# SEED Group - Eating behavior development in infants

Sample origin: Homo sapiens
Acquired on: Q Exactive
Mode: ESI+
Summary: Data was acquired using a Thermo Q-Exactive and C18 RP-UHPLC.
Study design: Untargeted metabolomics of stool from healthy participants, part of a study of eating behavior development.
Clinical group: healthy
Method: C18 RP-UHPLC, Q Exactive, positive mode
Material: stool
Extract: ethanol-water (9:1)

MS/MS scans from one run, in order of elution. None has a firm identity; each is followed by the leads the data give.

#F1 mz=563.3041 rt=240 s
# intense (> 50 %)
563.3026 [C25H48NaO12+ (precursor)]
# moderate (10–50 %)
89.0597 [C4H9O2+]
# faint (≤ 10 %)
73.0287 [C3H5O2+] 73.0651 [C4H9O+] 80.0544 87.0440 [C4H7O2+] 102.0672 117.0907 [C6H13O2+] 133.0858 144.0768 166.0892 177.1119 [C8H17O4+] 188.1031 207.0537 233.0688 283.1735 [C12H27O7+] 375.1988 [C16H32NaO8+] 447.3459 541.2959 547.9542 548.2891
Interpretation: Tentative composition C25H48NaO12+. This ion alone may not settle the call.

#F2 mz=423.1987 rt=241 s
# intense (> 50 %)
423.1974 [C20H32NaO8+ (precursor)]
# moderate (10–50 %)
89.0597 [C4H9O2+] 227.0885 [C9H16NaO5+]
# faint (≤ 10 %)
55.0546 [C4H7+] 71.0490 [C4H7O+] 73.0284 [C3H5O2+] 79.0541 [C6H7+] 81.0699 [C6H9+] 83.0855 [C6H11+] 85.0645 [C5H9O+] 87.0437 [C4H7O2+] 93.0696 [C7H9+] 95.0853 [C7H11+] 97.0646 [C6H9O+] 102.0672 105.0696 [C8H9+] 107.0851 [C8H11+] 113.0593 [C6H9O2+] 115.0754 [C6H11O2+] 119.0853 [C9H11+] 121.1006 [C9H13+] 126.0911 133.0857 133.1008 153.0518 [C6H10NaO3+] 155.0679 [C6H12NaO3+] 173.0790 [C6H14NaO4+] 177.1118 [C8H17O4+] 183.0773 [C11H12NaO+] 264.1219 363.1790 365.1554 [C17H26NaO7+] 367.1363 [C16H24NaO8+] 377.1933 [C19H30NaO6+] 379.2061 380.1794 [C18H29NaO7+•]
Interpretation: Likely formula C20H32O8 ([M+Na]+, ion C20H32NaO8+).

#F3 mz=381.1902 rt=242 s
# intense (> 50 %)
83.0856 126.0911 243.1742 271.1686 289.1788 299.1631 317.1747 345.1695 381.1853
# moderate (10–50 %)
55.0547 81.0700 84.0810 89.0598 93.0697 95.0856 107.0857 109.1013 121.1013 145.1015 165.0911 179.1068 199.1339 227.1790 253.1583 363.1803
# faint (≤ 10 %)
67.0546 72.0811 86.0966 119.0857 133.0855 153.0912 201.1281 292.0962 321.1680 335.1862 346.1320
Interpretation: Ranked ion formulas (unconfirmed): C21H25N4O3+, score 0.09. Precursor loses H2O to 363.1803, 2 H2O to 345.1695, CH2O2 + H2O to 317.1747. Small ions: 145.1015 C11H13+, 121.1013 C9H13+, 119.0857 C9H11+, 109.1013 C8H13+, 107.0857 C8H11+, 95.0856 C7H11+, 93.0697 C7H9+, 89.0598 C4H9O2+, 86.0966 C5H12N+, 84.0810 C5H10N+, 83.0856 C6H11+, 81.0700 C6H9+, 72.0811 C4H10N+, 67.0546 C5H7+, 55.0547 C4H7+.

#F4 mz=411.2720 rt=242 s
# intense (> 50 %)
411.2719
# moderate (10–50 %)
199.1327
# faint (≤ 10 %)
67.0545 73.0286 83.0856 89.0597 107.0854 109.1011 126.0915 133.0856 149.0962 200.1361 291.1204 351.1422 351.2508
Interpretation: Ranked ion formulas (unconfirmed): C23H39O6+, score 0.76. Assuming C23H39O6+: fragments: 351.2508 C21H35O4+, 199.1327 C11H19O3+, 149.0962 C10H13O+, 109.1011 C8H13+, 107.0854 C8H11+, 83.0856 C6H11+, 73.0286 C3H5O2+, 67.0545 C5H7+. Precursor loses C2H4O2 to 351.2508.

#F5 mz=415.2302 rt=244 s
# intense (> 50 %)
415.2303 [C19H36NaO8+ (precursor)]
# moderate (10–50 %)
89.0597 [C4H9O2+] 133.0858
# faint (≤ 10 %)
55.0547 [C4H7+] 70.0653 79.0543 [C6H7+] 81.0700 [C6H9+] 83.0856 [C6H11+] 87.0440 [C4H7O2+] 93.0698 [C7H9+] 95.0855 [C7H11+] 107.0852 [C8H11+] 109.1012 [C8H13+] 126.0913 177.1124 [C8H17O4+]
Interpretation: Tentative composition C19H36NaO8+. This ion alone may not settle the call.

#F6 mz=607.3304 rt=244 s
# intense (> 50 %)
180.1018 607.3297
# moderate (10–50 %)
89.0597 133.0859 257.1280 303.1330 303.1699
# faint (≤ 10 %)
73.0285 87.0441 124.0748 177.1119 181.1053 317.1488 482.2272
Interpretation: Tentative composition C29H51O13+. This scan alone may not settle the call. Much of the strong signal is not assigned to this ion.

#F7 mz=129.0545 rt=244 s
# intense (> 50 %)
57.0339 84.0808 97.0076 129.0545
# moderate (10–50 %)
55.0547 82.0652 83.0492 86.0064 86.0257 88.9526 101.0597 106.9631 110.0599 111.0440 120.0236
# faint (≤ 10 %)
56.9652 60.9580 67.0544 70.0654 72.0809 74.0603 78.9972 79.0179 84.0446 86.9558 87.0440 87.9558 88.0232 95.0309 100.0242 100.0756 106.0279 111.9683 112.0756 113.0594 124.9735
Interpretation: Precursor loses H2O to 111.0440, CO to 101.0597, CH2O2 to 83.0492, C2H2O3 to 55.0547. Small ions: 87.0440 C4H7O2+, 84.0446 C4H6NO+, 83.0492 C5H7O+, 67.0544 C5H7+, 57.0339 C3H5O+, 55.0547 C4H7+.

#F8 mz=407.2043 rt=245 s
# intense (> 50 %)
407.2034 [C20H32NaO7+ (precursor)]
# moderate (10–50 %)
149.0960 [C10H13O+] 351.1415 [C16H24NaO7+]
# faint (≤ 10 %)
55.0547 [C4H7+] 68.0236 79.0543 [C6H7+] 81.0700 [C6H9+] 83.0104 [C2H4NaO2+] 83.0856 [C6H11+] 89.0597 [C4H9O2+] 91.0543 [C7H7+] 93.0699 [C7H9+] 95.0855 [C7H11+] 98.0339 105.0698 [C8H9+] 107.0855 [C8H11+] 123.0416 [C5H8NaO2+] 124.0490 126.0913 127.0366 [C4H8NaO3+] 131.0854 [C10H11+] 133.1011 141.0521 [C5H10NaO3+] 150.0995 153.0519 [C6H10NaO3+] 155.0677 [C6H12NaO3+] 167.0679 [C7H12NaO3+] 171.0627 [C6H12NaO4+] 183.0629 [C7H12NaO4+] 195.1380 [C12H19O2+] 198.0860 209.1171 [C12H17O3+] 227.0889 [C9H16NaO5+] 269.1380 [C14H21O5+] 350.1330 353.2493
Interpretation: Likely formula C20H32O7 ([M+Na]+, ion C20H32NaO7+).

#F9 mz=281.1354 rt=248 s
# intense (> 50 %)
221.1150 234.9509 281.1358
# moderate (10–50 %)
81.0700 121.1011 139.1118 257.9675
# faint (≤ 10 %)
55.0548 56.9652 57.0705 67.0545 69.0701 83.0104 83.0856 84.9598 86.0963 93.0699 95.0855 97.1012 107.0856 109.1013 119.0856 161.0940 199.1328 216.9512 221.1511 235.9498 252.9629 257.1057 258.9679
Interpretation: Likely metal adduct ion.

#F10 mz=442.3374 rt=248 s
# intense (> 50 %)
59.0495 [C3H7O+]
# moderate (10–50 %)
117.0909 [C6H13O2+] 175.1328 [C9H19O3+]
# faint (≤ 10 %)
57.0339 [C3H5O+]
Interpretation: Likely PPG (7), CC(O)COC(C)COC(C)COC(C)COC(C)COC(C)COC(C)CO (C21H44O8, [M+NH4]+). Class: Organooxygen compounds.
Structure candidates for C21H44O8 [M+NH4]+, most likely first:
0.86 PPG (7), CC(O)COC(C)COC(C)COC(C)COC(C)COC(C)COC(C)CO
0.03 CC(O)COCC(C)OCC(C)OCC(C)OCC(C)OCC(C)OCC(C)O
0.11 not listed

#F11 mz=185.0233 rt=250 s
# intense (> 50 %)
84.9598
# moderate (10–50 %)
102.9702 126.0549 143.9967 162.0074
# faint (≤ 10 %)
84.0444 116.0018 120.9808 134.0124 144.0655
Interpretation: Reads as calcium adduct ion (CaC5H9N2O3+).

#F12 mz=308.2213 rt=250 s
# intense (> 50 %)
308.2211 [C18H30NO3+ (precursor)]
# moderate (10–50 %)
290.2108 [C18H28NO2+]
# faint (≤ 10 %)
56.9652 57.0340 [C3H5O+] 81.0698 [C6H9+] 84.9596 95.0855 [C7H11+] 221.0483 241.1112 249.1091 259.1208 262.2170 [C17H28NO+] 282.0952 285.1006 291.2155
Interpretation: Likely formula C18H29NO3 ([M+H]+, ion C18H30NO3+). This scan alone may not settle the call.
Structure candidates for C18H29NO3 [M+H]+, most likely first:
0.19 O=C(O)CC1(CN2CC3(CCCCC3)CC2=O)CCCCC1
0.81 not listed

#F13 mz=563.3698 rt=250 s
# intense (> 50 %)
158.0811 [C7H12NO3+] 176.0917 [C7H14NO4+] 388.2844 [C24H38NO3+]
# moderate (10–50 %)
89.0596 133.0858 389.2876 473.3366 [C28H45N2O4+] 563.3651 [C31H51N2O7+ (precursor)]
# faint (≤ 10 %)
72.0446 [C3H6NO+] 80.0495 [C5H6N+] 86.0601 [C4H8NO+] 87.0442 [C4H7O2+] 94.0650 [C6H8N+] 140.0704 [C7H10NO2+] 394.2741 412.2841 [C26H38NO3+]
Interpretation: Tentative composition C31H51N2O7+. This scan alone may not settle the call.

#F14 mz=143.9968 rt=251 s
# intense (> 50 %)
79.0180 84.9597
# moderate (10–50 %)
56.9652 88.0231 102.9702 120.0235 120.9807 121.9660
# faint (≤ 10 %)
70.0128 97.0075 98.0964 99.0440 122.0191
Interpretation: Likely inorganic or metal-containing ion. This scan alone may not settle the call.

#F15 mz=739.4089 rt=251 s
# intense (> 50 %)
739.4078 [C33H64NaO16+ (precursor)]
# moderate (10–50 %)
89.0597 [C4H9O2+] 133.0856
# faint (≤ 10 %)
55.0547 [C4H7+] 58.0554 67.0548 [C5H7+] 69.0705 [C5H9+] 73.0290 [C3H5O2+] 79.0545 [C6H7+] 81.0337 [C5H5O+] 81.0700 [C6H9+] 83.0493 [C5H7O+] 83.0856 [C6H11+] 87.0443 [C4H7O2+] 91.0543 [C7H7+] 95.0491 [C6H7O+] 105.0692 [C8H9+] 107.0494 [C7H7O+] 107.0853 [C8H11+] 109.0652 [C7H9O+] 126.0910 131.0704 [C6H11O3+] 131.0855 [C10H11+] 177.1127 [C8H17O4+] 221.1391 [C10H21O5+] 231.2526 279.7961 298.9549 447.3474 450.0981 499.5238 551.3036 650.3795
Interpretation: Likely formula C33H64O16 ([M+Na]+, ion C33H64NaO16+). This ion alone may not settle the call.

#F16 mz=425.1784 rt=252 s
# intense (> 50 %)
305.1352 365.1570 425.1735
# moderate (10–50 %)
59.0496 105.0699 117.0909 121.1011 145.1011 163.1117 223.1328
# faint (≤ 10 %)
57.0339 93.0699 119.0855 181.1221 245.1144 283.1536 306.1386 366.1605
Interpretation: Precursor loses C2H4O2 to 365.1570. Small ions: 145.1011 C11H13+, 121.1011 C9H13+, 119.0855 C9H11+, 105.0699 C8H9+, 93.0699 C7H9+, 59.0496 C3H7O+.
